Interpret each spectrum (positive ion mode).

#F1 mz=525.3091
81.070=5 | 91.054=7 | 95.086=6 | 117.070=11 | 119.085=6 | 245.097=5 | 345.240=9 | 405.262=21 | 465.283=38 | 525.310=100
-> Low-mass fragments fit 119.085 C9H11+, 117.070 C9H9+, 95.086 C7H11+, 91.054 C7H7+, 81.070 C6H9+. Commonly read as 91.054 (benzyl or tropylium), though other structures fit. Retention time: 5.2 min.

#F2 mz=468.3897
87.044=2 | 89.060=100 | 107.070=2 | 133.086=67 | 177.112=21 | 195.123=5 "C8H19O5+" | 239.149=4 "C10H23O6+" | 283.175=64 "C12H27O7+ (C12H27N lost)"
-> Ion C24H54NO7+, likely [M+NH4]+ of C24H50O7; structure open. Likely class: Organooxygen compounds. (p = 0.84). Retention time: 5.5 min.
Possible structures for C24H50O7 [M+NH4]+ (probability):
0.38 Hexaethylene glycol monododecyl ether, CCCCCCCCCCCCOCCOCCOCCOCCOCCOCCO
0.05 CCCCCCCCCCC(C)OCCOCCOCCOCCOCCOCCO (in silico)
0.57 none of these

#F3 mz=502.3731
85.101=21 "C6H13+" | 89.060=100 | 121.065=57 "C8H9O+" | 133.086=67 | 147.081=32 "C10H11O+" | 165.091=45 "C10H13O2+" | 247.206=26 "C17H27O+" | 291.232=37 | 359.207=49 "C18H31O7+ (C9H21N lost)" | 485.348=27 "C27H49O7+ (NH3 lost)"
-> [M+NH4]+ of C27H48O7; a weak lead is CCCCCCCCCc1ccc(OCCOCCOCCOCCOCCOCCO)cc1 or something close to it. (p = 0.51). Retention time: 5.4 min.
Possible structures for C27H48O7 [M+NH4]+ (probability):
0.21 CCCCCCC(C)(C)c1ccc(OCCOCCOCCOCCOCCOCCO)cc1
0.14 CCCCCCCCCc1ccc(OCCOCCOCCOCCOCCOCCO)cc1
0.65 none of these

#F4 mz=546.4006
85.101=22 "C6H13+" | 89.060=100 | 121.065=38 "C8H9O+" | 133.086=72 | 165.091=26 "C10H13O2+" | 177.112=21 | 247.206=31 "C17H27O+" | 291.232=38 "C19H31O2+" | 403.233=21 "C20H35O8+ (C9H21N lost)" | 529.373=21 "C29H53O8+ (NH3 lost)"
-> [M+NH4]+ of C29H52O8; a weak lead is CCCCCCCCCc1ccc(OCCOCCOCCOCCOCCOCCOCCO)cc1 or something close to it. (p = 0.52). Retention time: 5.4 min.
Possible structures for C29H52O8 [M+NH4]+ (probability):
0.22 CCCCCCCCCc1ccc(OCCOCCOCCOCCOCCOCCOCCO)cc1
0.18 CCCCCCC(C)(C)c1ccc(OCCOCCOCCOCCOCCOCCOCCO)cc1
0.60 none of these

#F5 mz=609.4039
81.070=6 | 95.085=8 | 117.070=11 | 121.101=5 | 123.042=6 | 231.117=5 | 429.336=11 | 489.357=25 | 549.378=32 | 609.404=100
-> Low-mass fragments fit 121.101 C9H13+, 117.070 C9H9+, 95.085 C7H11+, 81.070 C6H9+. Retention time: 5.7 min.

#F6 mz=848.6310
87.044=5 "C4H7O2+" | 99.080=5 "C6H11O+" | 101.096=4 | 115.075=15 "C6H11O2+" | 117.091=100 "C6H13O2+" | 123.080=5 "C8H11O+" | 175.133=45 "C9H19O3+" | 233.175=14 "C12H25O4+" | 585.377=4 | 648.564=4
-> Likely CC(O)COC(C)COC(C)COC(C)COC(C)COC(C)COC(C)COC(C)COC(C)COC(C)COC(C)COC(C)COC(C)COC(C)CO (C42H86O15, [M+NH4]+). (p = 0.77). Retention time: 5.2 min.
Possible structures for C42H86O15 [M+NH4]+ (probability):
0.77 CC(O)COC(C)COC(C)COC(C)COC(C)COC(C)COC(C)COC(C)COC(C)COC(C)COC(C)COC(C)COC(C)COC(C)CO
0.23 none of these

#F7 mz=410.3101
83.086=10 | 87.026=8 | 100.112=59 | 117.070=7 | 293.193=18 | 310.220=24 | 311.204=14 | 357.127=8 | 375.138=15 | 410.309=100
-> Tentative formulas, best first: C24H44NO2S+ (score 0.68, explains 85%). The first would be C24H43NO2S as [M+H]+. Assuming C24H44NO2S+: fragment formulas: 311.204 C18H31O2S+, 310.220 C18H32NOS+, 293.193 C18H29OS+, 117.070 C9H9+, 100.112 C6H14N+, 87.026 C4H7S+, 83.086 C6H11+. Retention time: 5.2 min.

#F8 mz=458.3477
85.101=23 "C6H13+" | 89.060=82 | 121.065=75 "C8H9O+" | 133.086=64 | 165.091=53 "C10H13O2+" | 209.117=22 "C12H17O3+" | 247.206=18 "C17H27O+" | 291.232=21 | 315.180=100 "C16H27O6+ (C9H21N lost)" | 441.321=26 "C25H45O6+ (NH3 lost)"
-> [M+NH4]+ of C25H44O6; a weak lead is CCCCCCCCCc1ccc(OCCOCCOCCOCCOCCO)cc1 or something close to it. (p = 0.51). Retention time: 5.4 min.
Possible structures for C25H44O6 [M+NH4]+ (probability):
0.28 CCCCCCC(C)(C)c1ccc(OCCOCCOCCOCCOCCO)cc1
0.14 CCCCCCCCCc1ccc(OCCOCCOCCOCCOCCO)cc1
0.58 none of these

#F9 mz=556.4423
87.044=5 "C4H7O2+" | 89.060=100 "C4H9O2+" | 117.070=3 | 131.071=2 | 133.086=78 "C6H13O3+" | 177.112=23 "C8H17O4+" | 221.138=3 | 283.174=4 "C12H27O7+" | 327.202=4 "C14H31O8+" | 371.228=32 "C16H35O9+ (C12H27N lost)"
-> Likely Octaethylene glycol monododecyl ether, CCCCCCCCCCCCOCCOCCOCCOCCOCCOCCOCCOCCO or a close isomer (C28H58O9, [M+NH4]+). (p = 0.74). Retention time: 5.4 min.
Possible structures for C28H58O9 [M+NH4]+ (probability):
0.74 Octaethylene glycol monododecyl ether, CCCCCCCCCCCCOCCOCCOCCOCCOCCOCCOCCOCCO
0.26 none of these

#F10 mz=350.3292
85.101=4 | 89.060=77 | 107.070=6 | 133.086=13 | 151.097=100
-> Low-mass fragments fit 107.070 C4H11O3+, 89.060 C4H9O2+. Commonly read as 89.060 (polyethylene glycol unit), though other structures fit. Retention time: 5.6 min.

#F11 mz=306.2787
81.070=53 "C6H9+" | 95.086=46 "C7H11+" | 105.070=24 "C8H9+" | 109.101=26 "C8H13+ (C12H23NO lost)" | 114.091=15 "C6H12NO+ (C14H24 lost)" | 122.060=39 "C7H8NO+ (C13H28 lost)" | 128.107=16 "C7H14NO+ (C13H22 lost)" | 185.133=24 | 289.032=23 | 306.281=100 "C20H36NO+ (precursor)"
-> Ion C20H36NO+, likely [M+H]+ of C20H35NO; structure open. (p = 0.83). Retention time: 5.2 min.

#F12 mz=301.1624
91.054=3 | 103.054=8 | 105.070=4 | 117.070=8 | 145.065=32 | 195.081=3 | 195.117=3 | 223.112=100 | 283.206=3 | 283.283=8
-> Low-mass fragments fit 117.070 C9H9+, 103.054 C8H7+. Tentative formulas, best first: C19H25OS+ (score 0.36, explains 80%). Retention time: 5.3 min.

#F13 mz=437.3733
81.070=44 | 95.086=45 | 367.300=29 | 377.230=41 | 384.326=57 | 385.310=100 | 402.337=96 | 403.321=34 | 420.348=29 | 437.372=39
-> Mass differences fit NH3 to 420.348, H2O + NH3 to 402.337. Tentative formulas, best first: C26H49N2O3+ (score 0.92, explains 72%). The first would be C26H48N2O3 as [M+H]+. Assuming C26H49N2O3+: main product ions: 420.348 C26H46NO3+, 402.337 C26H44NO2+, 384.326 C26H42NO+, 95.086 C7H11+, 81.070 C6H9+. Retention time: 5.2 min.

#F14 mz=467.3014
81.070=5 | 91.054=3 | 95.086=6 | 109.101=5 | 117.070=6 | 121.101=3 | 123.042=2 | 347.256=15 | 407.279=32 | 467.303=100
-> Mass differences fit C2H4O2 to 407.279. Low-mass fragments fit 121.101 C9H13+, 117.070 C9H9+, 109.101 C8H13+, 95.086 C7H11+, 91.054 C7H7+, 81.070 C6H9+. Tentative formulas, best first: C27H39N4O3+ (score 0.21, explains 96%). Retention time: 5.3 min.

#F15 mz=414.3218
85.101=20 "C6H13+" | 89.060=44 | 93.070=7 "C7H9+" | 121.065=65 "C8H9O+" | 133.086=24 | 165.091=42 "C10H13O2+" | 177.112=6 | 209.117=12 "C12H17O3+" | 271.154=100 "C14H23O5+ (C9H21N lost)" | 397.295=9 "C23H41O5+ (NH3 lost)"
-> Ion C23H44NO5+, likely [M+NH4]+ of C23H40O5; structure open. (p = 1.00). Retention time: 5.4 min.
Possible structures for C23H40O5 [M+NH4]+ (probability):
0.30 CCCCCCC(C)(C)c1ccc(OCCOCCOCCOCCO)cc1
0.70 none of these

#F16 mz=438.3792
89.060=100 | 133.086=73 | 151.097=7 "C6H15O4+" | 177.112=12 | 195.123=5 "C8H19O5+" | 239.149=83 "C10H23O6+ (C13H29N lost)"
-> Ion C23H52NO6+, likely [M+NH4]+ of C23H48O6; structure open. (p = 0.89). Retention time: 5.6 min.
Possible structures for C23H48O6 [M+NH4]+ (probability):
0.20 2-[2-[2-[2-(2-tridecoxyethoxy)ethoxy]ethoxy]ethoxy]ethanol, CCCCCCCCCCCCCOCCOCCOCCOCCOCCO
0.11 CCCCCCCCCCCC(C)OCCOCCOCCOCCOCCO (in silico)
0.69 none of these

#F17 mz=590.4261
85.101=21 "C6H13+" | 87.044=15 "C4H7O2+" | 89.060=100 | 121.065=28 "C8H9O+" | 133.086=72 | 165.091=22 "C10H13O2+" | 177.112=25 | 247.206=30 "C17H27O+" | 291.232=42 "C19H31O2+" | 573.400=18 "C31H57O9+ (NH3 lost)"
-> [M+NH4]+ of C31H56O9; a weak lead is CCCCCCCCCc1ccc(OCCOCCOCCOCCOCCOCCOCCOCCO)cc1 or something close to it. Likely class: Phenol ethers. (p = 0.52). Retention time: 5.4 min.
Possible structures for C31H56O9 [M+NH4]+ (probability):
0.30 CCCCCCCCCc1ccc(OCCOCCOCCOCCOCCOCCOCCOCCO)cc1
0.20 CCCCCCC(C)(C)c1ccc(OCCOCCOCCOCCOCCOCCOCCOCCO)cc1
0.50 none of these

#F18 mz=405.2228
75.044=6 | 81.070=7 "C6H9+" | 95.086=9 "C7H11+" | 105.070=86 "C8H9+" | 109.101=6 "C8H13+" | 123.117=5 "C9H15+" | 249.128=40 "C18H17O+ (C12H12 lost)" | 313.274=16 | 327.175=100 "C24H23O+ (C6H6 lost)" | 405.222=15 "C30H29O+ (precursor)"
-> Best ion formula, uncertain: C30H29O+. (p = 0.67). Retention time: 5.6 min.

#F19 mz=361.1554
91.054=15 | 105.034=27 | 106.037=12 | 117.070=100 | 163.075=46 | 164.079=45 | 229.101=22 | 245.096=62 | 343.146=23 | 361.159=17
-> Mass differences fit H2O to 343.146. Tentative formulas, best first: C22H21N2O3+ (score 0.58, explains 91%); C19H22FN2O4+ (score 0.12, explains 100%). The first would be C22H20N2O3 as [M+H]+. Assuming C22H21N2O3+: assigned ions: 343.146 C22H19N2O2+, 245.096 C18H13O+, 229.101 C18H13+, 163.075 C10H11O2+, 117.070 C9H9+, 105.034 C7H5O+, 91.054 C7H7+. Retention time: 5.3 min.

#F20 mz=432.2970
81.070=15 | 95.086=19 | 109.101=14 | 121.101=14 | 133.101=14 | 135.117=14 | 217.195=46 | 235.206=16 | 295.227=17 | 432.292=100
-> Low-mass fragments fit 135.117 C10H15+, 133.101 C10H13+, 121.101 C9H13+, 109.101 C8H13+, 95.086 C7H11+, 81.070 C6H9+. Tentative formulas, best first: C22H42NO7+ (score 0.33, explains 91%). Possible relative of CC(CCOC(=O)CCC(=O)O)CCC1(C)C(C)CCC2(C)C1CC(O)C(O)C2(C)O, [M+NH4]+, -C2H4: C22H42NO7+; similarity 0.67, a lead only. Retention time: 5.2 min.

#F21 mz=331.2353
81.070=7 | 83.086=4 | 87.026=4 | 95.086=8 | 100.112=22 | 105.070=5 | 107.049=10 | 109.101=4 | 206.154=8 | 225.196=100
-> Low-mass fragments fit 100.112 C6H14N+, 95.086 C7H11+, 81.070 C6H9+. Retention time: 5.2 min.

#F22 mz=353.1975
81.070=8 "C6H9+" | 85.065=5 "C5H9O+" | 91.054=7 "C7H7+" | 93.070=6 "C7H9+" | 111.080=17 "C7H11O+" | 147.080=100 "C10H11O+" | 153.091=8 "C9H13O2+" | 165.091=10 "C10H13O2+ (C9H16O4 lost)" | 171.102=8 "C9H15O3+ (C10H14O3 lost)" | 255.161=6 "C14H23O4+ (C5H6O2 lost)"
-> Ion C19H29O6+, likely [M+H]+ of C19H28O6; structure open. (p = 0.87). Retention time: 5.4 min.

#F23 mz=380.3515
81.070=6 "C6H9+" | 83.086=15 "C6H11+" | 89.060=20 | 95.086=8 "C7H11+" | 100.112=35 "C6H14N+" | 109.101=6 "C8H13+" | 133.086=10 | 195.123=15 | 280.264=5 "C18H34NO+ (C6H12O lost)" | 362.342=100 "C24H44NO+ (H2O lost)"
-> Ion C24H46NO2+, likely [M+H]+ of C24H45NO2; structure open. (p = 0.87). Retention time: 5.5 min.

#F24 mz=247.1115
91.054=22 "C7H7+ (C11H8O lost)" | 115.054=18 "C9H7+ (C9H8O lost)" | 117.070=36 "C9H9+ (C9H6O lost)" | 124.087=24 | 131.049=22 "C9H7O+ (C9H8 lost)" | 217.101=8 "C17H13+ (CH2O lost)" | 219.117=26 "C17H15+ (CO lost)" | 229.101=48 "C18H13+ (H2O lost)" | 232.125=35 | 247.112=100 "C18H15O+ (precursor)"
-> Ion C18H15O+, likely [M+H]+ of C18H14O; structure open. (p = 0.85). Retention time: 5.2 min.

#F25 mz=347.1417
91.054=31 "C7H7+" | 117.070=8 "C9H9+" | 143.107=75 "C8H15O2+" | 229.101=8 "C10H17N2O2S+ (C8H6O lost)" | 253.101=19 "C12H17N2O2S+ (C6H6O lost)" | 254.109=20 "C12H18N2O2S+•" | 269.096=8 "C12H17N2O3S+ (C6H6 lost)" | 331.112=9 "C17H19N2O3S+ (CH4 lost)" | 332.120=13 "C17H20N2O3S+•" | 347.142=100 "C18H23N2O3S+ (precursor)"
-> Best ion formula, uncertain: C18H23N2O3S+. (p = 0.56). Retention time: 5.3 min.

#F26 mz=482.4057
89.060=100 | 133.086=67 | 177.112=21 | 195.123=4 "C8H19O5+" | 239.149=5 "C10H23O6+" | 283.175=61 "C12H27O7+ (C13H29N lost)"
-> Ion C25H56NO7+, likely [M+NH4]+ of C25H52O7; structure open. (p = 0.89). Retention time: 5.6 min.
Possible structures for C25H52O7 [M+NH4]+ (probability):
0.27 CCCCCCCCCCCCCOCCOCCOCCOCCOCCOCCO
0.08 CCCCCCCCCCCC(C)OCCOCCOCCOCCOCCOCCO (in silico)
0.65 none of these

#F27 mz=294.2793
81.070=23 "C6H9+" | 83.086=16 "C6H11+" | 95.086=21 "C7H11+ (C12H25NO lost)" | 97.101=13 "C7H13+ (C12H23NO lost)" | 109.101=16 "C8H13+ (C11H23NO lost)" | 114.091=16 "C6H12NO+ (C13H24 lost)" | 128.107=16 "C7H14NO+ (C12H22 lost)" | 142.123=12 "C8H16NO+ (C11H20 lost)" | 221.117=11 | 294.279=100 "C19H36NO+ (precursor)"
-> A weak lead: FA 18:2 amide of methylamine, C19H35NO, [M+H]+. (p = 0.70). Retention time: 5.2 min.

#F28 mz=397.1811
91.054=8 "C7H7+" | 100.112=10 | 117.070=21 "C9H9+" | 119.049=58 "C8H7O+" | 133.065=9 "C9H9O+" | 147.044=100 "C9H7O2+" | 217.101=16 "C17H13+ (CH17NaO8 lost)" | 245.096=6 | 263.107=12 | 379.340=6
-> Best ion formula, uncertain: C18H30NaO8+. A better scan would help confirm this. (p = 0.65). Retention time: 5.3 min.

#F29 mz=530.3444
91.054=10 "C7H7+" | 111.081=8 "C7H11O+" | 117.070=34 "C9H9+" | 119.086=9 "C9H11+" | 133.101=100 "C10H13+" | 149.096=25 "C10H13O+" | 153.091=9 "C9H13O2+" | 171.102=18 "C9H15O3+" | 189.112=17 "C9H17O4+" | 231.117=7 "C18H15+"
-> Ion C31H48NO6+, likely [M+NH4]+ of C31H44O6; structure open. A better scan would help confirm this. (p = 0.77). Retention time: 5.5 min.

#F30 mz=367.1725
105.070=26 "C8H9+" | 117.070=57 "C9H9+" | 123.042=69 "C5H8NaO2+" | 137.057=50 "C6H10NaO2+" | 179.068=35 "C8H12NaO3+ (C9H16O4 lost)" | 205.101=44 | 215.086=65 | 233.096=61 | 237.110=84 "C11H18NaO4+ (C6H10O3 lost)" | 367.172=100 "C17H28NaO7+ (precursor)"
-> Ion C17H28NaO7+, likely [M+Na]+ of C17H28O7; structure open. A better scan would help confirm this. (p = 0.78). Retention time: 5.5 min.

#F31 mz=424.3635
89.060=100 | 107.070=3 | 133.086=75 | 151.097=7 "C6H15O4+" | 177.112=13 | 195.123=6 "C8H19O5+" | 239.149=86 "C10H23O6+ (C12H27N lost)"
-> Likely Laureth-5, CCCCCCCCCCCCOCCOCCOCCOCCOCCO or a close isomer (C22H46O6, [M+NH4]+). (p = 0.80). Retention time: 5.5 min.
Possible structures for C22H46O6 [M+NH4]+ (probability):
0.80 Laureth-5, CCCCCCCCCCCCOCCOCCOCCOCCOCCO
0.20 none of these

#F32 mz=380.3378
83.086=18 "C6H11+" | 89.060=89 | 95.086=8 "C7H11+" | 100.112=31 | 133.086=50 | 151.097=9 "C6H15O4+" | 173.133=7 "C13H17+" | 177.112=9 | 195.123=97 "C8H19O5+ (C12H27N lost)" | 362.342=100
-> Ion formula C20H46NO5+; adduct and structure open. (p = 0.99). Retention time: 5.5 min.

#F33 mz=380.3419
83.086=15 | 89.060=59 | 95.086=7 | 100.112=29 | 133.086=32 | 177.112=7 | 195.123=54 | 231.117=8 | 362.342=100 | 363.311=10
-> Low-mass fragments fit 100.112 C6H14N+, 95.086 C7H11+, 89.060 C4H9O2+, 83.086 C6H11+. Commonly read as 89.060 (polyethylene glycol unit), though other structures fit. Retention time: 5.5 min.

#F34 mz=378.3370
81.070=8 "C6H9+" | 83.086=10 "C6H11+" | 95.086=9 "C7H11+" | 98.096=7 "C6H12N+" | 100.112=100 "C6H14N+" | 117.070=13 "C9H9+" | 279.232=9 "C18H31O2+ (C6H13N lost)" | 342.136=7 | 360.147=8 | 378.339=63 "C24H44NO2+ (precursor)"
-> Ion C24H44NO2+, likely [M+H]+ of C24H43NO2; structure open. (p = 0.86). Retention time: 5.2 min.

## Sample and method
Species: Marinobacter
Acquired on: Q Exactive
Study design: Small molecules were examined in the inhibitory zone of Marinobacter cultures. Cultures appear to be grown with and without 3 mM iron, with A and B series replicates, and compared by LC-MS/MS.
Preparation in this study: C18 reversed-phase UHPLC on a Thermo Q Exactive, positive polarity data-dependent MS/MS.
Title: Bacterial inhibitory zone exp 20190118
Keywords: bacteria
